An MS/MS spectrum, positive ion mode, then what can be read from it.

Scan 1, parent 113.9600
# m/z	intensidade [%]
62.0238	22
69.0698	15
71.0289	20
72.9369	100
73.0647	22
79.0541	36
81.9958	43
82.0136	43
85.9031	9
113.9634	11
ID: Likely inorganic or metal-containing ion. A better scan would help confirm this. Eluted at 14.5 min.

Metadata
The study covers: Bacteria, Fungi
Mass spectrometer: Q Exactive Plus
Study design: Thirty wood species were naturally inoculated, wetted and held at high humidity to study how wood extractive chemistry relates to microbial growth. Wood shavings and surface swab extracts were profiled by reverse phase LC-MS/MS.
Material: wood shavings extract
Extract: 50% methanol soak
Method: reverse phase LC-MS/MS, Q Exactive Plus
Title: Chemical composition of material extractives influences microbial growth and dynamics on wetted wood materials
